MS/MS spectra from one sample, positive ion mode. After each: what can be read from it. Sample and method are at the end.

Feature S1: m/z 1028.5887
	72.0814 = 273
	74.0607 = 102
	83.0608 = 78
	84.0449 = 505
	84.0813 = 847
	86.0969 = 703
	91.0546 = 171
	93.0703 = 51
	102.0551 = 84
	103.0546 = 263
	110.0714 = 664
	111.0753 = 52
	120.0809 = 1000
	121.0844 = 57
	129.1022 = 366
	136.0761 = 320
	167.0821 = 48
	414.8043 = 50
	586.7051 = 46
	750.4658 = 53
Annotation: Fragments with one fitting formula: 136.0761 C8H10NO+, 120.0809 C8H10N+, 110.0714 C5H8N3+, 103.0546 C8H7+, 102.0551 C4H8NO2+, 93.0703 C7H9+, 91.0546 C7H7+, 86.0969 C5H12N+, 84.0813 C5H10N+, 84.0449 C4H6NO+, 83.0608 C4H7N2+, 74.0607 C3H8NO+, 72.0814 C4H10N+. No confident formula. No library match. RT = 295 s

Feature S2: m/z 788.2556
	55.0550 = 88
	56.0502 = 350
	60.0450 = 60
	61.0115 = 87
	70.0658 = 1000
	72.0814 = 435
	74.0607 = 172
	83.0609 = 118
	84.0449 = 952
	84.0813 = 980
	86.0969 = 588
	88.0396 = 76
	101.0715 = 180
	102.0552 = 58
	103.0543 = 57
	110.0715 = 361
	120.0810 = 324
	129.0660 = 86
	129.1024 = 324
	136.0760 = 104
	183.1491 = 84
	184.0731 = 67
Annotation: Fragments with one fitting formula: 136.0760 C8H10NO+, 129.0660 C5H9N2O2+, 120.0810 C8H10N+, 110.0715 C5H8N3+, 103.0543 C8H7+, 102.0552 C4H8NO2+, 101.0715 C4H9N2O+, 88.0396 C3H6NO2+, 86.0969 C5H12N+, 84.0813 C5H10N+, 84.0449 C4H6NO+, 83.0609 C4H7N2+, 74.0607 C3H8NO+, 72.0814 C4H10N+, 70.0658 C4H8N+, 60.0450 C2H6NO+, 56.0502 C3H6N+, 55.0550 C4H7+. No confident formula. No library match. RT = 314 s

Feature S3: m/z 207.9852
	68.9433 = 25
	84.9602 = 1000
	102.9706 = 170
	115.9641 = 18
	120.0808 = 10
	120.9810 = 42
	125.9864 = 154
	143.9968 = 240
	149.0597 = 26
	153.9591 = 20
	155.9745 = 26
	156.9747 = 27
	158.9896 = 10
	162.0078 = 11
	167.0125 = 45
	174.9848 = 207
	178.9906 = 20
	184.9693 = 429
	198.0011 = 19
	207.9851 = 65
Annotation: Reads as inorganic or metal-containing ion. RT = 260 s

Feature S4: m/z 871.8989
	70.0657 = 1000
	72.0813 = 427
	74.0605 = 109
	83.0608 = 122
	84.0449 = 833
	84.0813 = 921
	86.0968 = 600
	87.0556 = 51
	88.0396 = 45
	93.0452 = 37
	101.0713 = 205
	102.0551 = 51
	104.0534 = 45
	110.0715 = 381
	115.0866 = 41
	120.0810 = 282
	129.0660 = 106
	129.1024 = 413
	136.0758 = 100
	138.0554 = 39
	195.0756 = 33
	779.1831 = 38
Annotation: Fragments with one fitting formula: 129.0660 C5H9N2O2+, 120.0810 C8H10N+, 110.0715 C5H8N3+, 102.0551 C4H8NO2+, 101.0713 C4H9N2O+, 87.0556 C3H7N2O+, 86.0968 C5H12N+, 84.0813 C5H10N+, 84.0449 C4H6NO+, 83.0608 C4H7N2+, 74.0605 C3H8NO+, 72.0813 C4H10N+, 70.0657 C4H8N+. No confident formula. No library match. RT = 317 s

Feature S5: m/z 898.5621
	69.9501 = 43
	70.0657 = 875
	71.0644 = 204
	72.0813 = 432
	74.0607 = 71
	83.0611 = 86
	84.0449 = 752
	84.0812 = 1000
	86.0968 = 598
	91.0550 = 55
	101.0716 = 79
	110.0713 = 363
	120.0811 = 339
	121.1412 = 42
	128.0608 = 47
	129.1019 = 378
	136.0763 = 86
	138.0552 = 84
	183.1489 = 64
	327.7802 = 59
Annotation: Fragments with one fitting formula: 136.0763 C8H10NO+, 120.0811 C8H10N+, 110.0713 C5H8N3+, 101.0716 C4H9N2O+, 91.0550 C7H7+, 86.0968 C5H12N+, 84.0812 C5H10N+, 84.0449 C4H6NO+, 83.0611 C4H7N2+, 74.0607 C3H8NO+, 72.0813 C4H10N+, 70.0657 C4H8N+. No confident formula. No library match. RT = 331 s

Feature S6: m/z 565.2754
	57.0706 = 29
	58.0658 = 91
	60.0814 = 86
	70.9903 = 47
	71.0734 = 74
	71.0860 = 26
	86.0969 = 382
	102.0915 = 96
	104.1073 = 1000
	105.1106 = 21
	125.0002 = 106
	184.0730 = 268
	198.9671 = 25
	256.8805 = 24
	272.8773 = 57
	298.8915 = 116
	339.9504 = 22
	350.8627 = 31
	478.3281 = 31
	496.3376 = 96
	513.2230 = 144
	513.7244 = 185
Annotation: Fragments with one fitting formula: 104.1073 C5H14NO+, 86.0969 C5H12N+, 60.0814 C3H10N+, 58.0658 C3H8N+. Candidate ion formulas, none certain: C28H41N2O10+ (score 0.10, explains 61%). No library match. RT = 396 s

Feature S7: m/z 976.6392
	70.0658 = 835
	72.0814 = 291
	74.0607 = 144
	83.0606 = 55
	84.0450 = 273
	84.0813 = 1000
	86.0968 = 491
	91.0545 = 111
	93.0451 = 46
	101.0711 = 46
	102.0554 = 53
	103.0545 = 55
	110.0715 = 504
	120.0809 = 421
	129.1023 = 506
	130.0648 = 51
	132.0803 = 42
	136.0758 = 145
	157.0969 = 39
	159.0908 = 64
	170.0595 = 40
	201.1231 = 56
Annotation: Fragments with one fitting formula: 130.0648 C9H8N+, 120.0809 C8H10N+, 110.0715 C5H8N3+, 103.0545 C8H7+, 102.0554 C4H8NO2+, 91.0545 C7H7+, 86.0968 C5H12N+, 84.0813 C5H10N+, 84.0450 C4H6NO+, 83.0606 C4H7N2+, 74.0607 C3H8NO+, 72.0814 C4H10N+, 70.0658 C4H8N+. No confident formula. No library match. RT = 274 s

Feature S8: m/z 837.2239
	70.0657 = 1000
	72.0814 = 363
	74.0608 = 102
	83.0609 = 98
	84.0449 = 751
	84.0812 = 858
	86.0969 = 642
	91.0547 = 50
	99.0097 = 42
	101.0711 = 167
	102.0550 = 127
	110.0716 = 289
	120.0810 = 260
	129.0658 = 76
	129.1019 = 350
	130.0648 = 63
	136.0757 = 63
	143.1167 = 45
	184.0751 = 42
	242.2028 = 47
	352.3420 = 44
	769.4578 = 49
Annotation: Fragments with one fitting formula: 130.0648 C9H8N+, 129.0658 C5H9N2O2+, 120.0810 C8H10N+, 110.0716 C5H8N3+, 102.0550 C4H8NO2+, 101.0711 C4H9N2O+, 86.0969 C5H12N+, 84.0812 C5H10N+, 84.0449 C4H6NO+, 83.0609 C4H7N2+, 74.0608 C3H8NO+, 72.0814 C4H10N+, 70.0657 C4H8N+. No confident formula. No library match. RT = 332 s

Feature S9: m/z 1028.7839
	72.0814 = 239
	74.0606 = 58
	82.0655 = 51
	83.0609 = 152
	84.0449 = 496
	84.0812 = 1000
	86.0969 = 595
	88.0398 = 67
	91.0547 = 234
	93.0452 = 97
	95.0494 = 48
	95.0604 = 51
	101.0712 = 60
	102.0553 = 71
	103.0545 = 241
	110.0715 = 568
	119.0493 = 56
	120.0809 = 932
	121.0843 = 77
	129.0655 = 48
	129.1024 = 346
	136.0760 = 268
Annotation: Fragments with one fitting formula: 136.0760 C8H10NO+, 120.0809 C8H10N+, 110.0715 C5H8N3+, 103.0545 C8H7+, 102.0553 C4H8NO2+, 101.0712 C4H9N2O+, 95.0604 C5H7N2+, 93.0452 C5H5N2+, 91.0547 C7H7+, 88.0398 C3H6NO2+, 86.0969 C5H12N+, 84.0812 C5H10N+, 84.0449 C4H6NO+, 83.0609 C4H7N2+, 82.0655 C5H8N+, 74.0606 C3H8NO+, 72.0814 C4H10N+. No confident formula. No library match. RT = 275 s

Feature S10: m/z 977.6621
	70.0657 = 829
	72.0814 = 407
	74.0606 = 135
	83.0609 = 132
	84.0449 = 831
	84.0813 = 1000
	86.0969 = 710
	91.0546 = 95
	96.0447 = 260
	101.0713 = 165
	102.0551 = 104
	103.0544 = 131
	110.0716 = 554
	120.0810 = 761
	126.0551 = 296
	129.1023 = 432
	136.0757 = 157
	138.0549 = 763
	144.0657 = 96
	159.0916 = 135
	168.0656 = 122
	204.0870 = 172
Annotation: Fragments with one fitting formula: 159.0916 C10H11N2+, 144.0657 C6H10NO3+, 120.0810 C8H10N+, 110.0716 C5H8N3+, 103.0544 C8H7+, 102.0551 C4H8NO2+, 101.0713 C4H9N2O+, 96.0447 C5H6NO+, 91.0546 C7H7+, 86.0969 C5H12N+, 84.0813 C5H10N+, 84.0449 C4H6NO+, 83.0609 C4H7N2+, 74.0606 C3H8NO+, 72.0814 C4H10N+, 70.0657 C4H8N+. No confident formula. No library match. RT = 313 s

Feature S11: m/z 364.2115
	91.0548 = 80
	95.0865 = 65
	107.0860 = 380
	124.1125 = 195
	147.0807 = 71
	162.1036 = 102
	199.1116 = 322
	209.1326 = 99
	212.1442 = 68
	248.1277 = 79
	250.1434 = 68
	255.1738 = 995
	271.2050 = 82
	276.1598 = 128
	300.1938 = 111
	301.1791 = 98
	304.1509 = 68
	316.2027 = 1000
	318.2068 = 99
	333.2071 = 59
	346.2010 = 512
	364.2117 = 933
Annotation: Ion formula C20H30NO5+; adduct and structure open. RT = 300 s.
Peak formulas, by exact mass: 364.2117 = precursor; 346.2010 = C20H28NO4+ (loss of H2O); 301.1791 = C19H25O3+ (loss of CH5NO2); 276.1598 = C16H22NO3+ (loss of C4H8O2); 271.2050 = C19H27O+ (loss of CH3NO4); 255.1738 = C18H23O+; 250.1434 = C14H20NO3+; 248.1277 = C14H18NO3+; 212.1442 = C15H18N+; 199.1116 = C14H15O+; 162.1036 = C11H14O+•; 147.0807 = C10H11O+; 124.1125 = C8H14N+; 107.0860 = C8H11+; 95.0865 = C7H11+; 91.0548 = C7H7+

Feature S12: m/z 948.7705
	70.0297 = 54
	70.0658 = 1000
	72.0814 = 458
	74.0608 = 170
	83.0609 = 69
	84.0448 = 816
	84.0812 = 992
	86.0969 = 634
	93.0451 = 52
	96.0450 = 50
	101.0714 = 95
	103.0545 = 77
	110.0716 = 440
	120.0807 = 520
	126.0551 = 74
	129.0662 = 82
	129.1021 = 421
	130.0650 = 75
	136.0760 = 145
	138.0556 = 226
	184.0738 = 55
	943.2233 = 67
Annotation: Fragments with one fitting formula: 138.0556 C7H8NO2+, 136.0760 C8H10NO+, 130.0650 C9H8N+, 129.0662 C5H9N2O2+, 120.0807 C8H10N+, 110.0716 C5H8N3+, 103.0545 C8H7+, 101.0714 C4H9N2O+, 96.0450 C5H6NO+, 93.0451 C5H5N2+, 86.0969 C5H12N+, 84.0812 C5H10N+, 84.0448 C4H6NO+, 83.0609 C4H7N2+, 74.0608 C3H8NO+, 72.0814 C4H10N+, 70.0658 C4H8N+, 70.0297 C3H4NO+. No confident formula. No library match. RT = 328 s

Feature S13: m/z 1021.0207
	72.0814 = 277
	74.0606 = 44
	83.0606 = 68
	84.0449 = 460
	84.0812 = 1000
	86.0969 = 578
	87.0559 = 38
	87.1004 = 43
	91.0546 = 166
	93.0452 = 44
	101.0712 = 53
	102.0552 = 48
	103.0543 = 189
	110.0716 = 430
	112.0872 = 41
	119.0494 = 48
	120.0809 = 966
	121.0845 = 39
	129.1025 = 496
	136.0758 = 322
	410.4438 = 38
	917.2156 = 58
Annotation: Fragments with one fitting formula: 120.0809 C8H10N+, 110.0716 C5H8N3+, 103.0543 C8H7+, 101.0712 C4H9N2O+, 91.0546 C7H7+, 86.0969 C5H12N+, 84.0812 C5H10N+, 84.0449 C4H6NO+, 83.0606 C4H7N2+, 72.0814 C4H10N+. No confident formula. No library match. RT = 292 s

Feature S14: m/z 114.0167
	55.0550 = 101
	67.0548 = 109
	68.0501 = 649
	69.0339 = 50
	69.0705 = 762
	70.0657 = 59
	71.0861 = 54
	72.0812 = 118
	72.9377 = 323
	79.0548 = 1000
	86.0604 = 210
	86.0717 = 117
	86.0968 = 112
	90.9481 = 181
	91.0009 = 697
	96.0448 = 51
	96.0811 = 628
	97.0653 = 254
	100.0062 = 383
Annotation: No confident formula. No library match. RT = 275 s

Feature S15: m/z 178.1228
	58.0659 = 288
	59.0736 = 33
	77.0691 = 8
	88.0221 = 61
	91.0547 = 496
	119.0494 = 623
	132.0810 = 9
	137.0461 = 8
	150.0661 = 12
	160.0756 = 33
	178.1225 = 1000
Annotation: Tentatively trimethyl(phenacyl)azanium, C[N+](C)(C)CC(=O)c1ccccc1 (C11H16NO, [M]+). RT = 521 s.
Possible structures for C11H16NO [M]+ (probability): trimethyl(phenacyl)azanium, C[N+](C)(C)CC(=O)c1ccccc1: 0.52; other: 0.48
Peak formulas, by exact mass: 178.1225 = precursor; 119.0494 = C8H7O+ (loss of C3H9N); 91.0547 = C7H7+ (loss of C4H9NO); 58.0659 = C3H8N+

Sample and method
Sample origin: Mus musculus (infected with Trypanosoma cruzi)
Acquired on: Q Exactive
Treatment: carnitine
Latitude and longitude as deposited: 35.19 N, 97.44 W
Material: blood plasma
Method: polar C18, positive mode, Q Exactive
Extract: methanol (100%)
Health: acute Chagas disease
Study: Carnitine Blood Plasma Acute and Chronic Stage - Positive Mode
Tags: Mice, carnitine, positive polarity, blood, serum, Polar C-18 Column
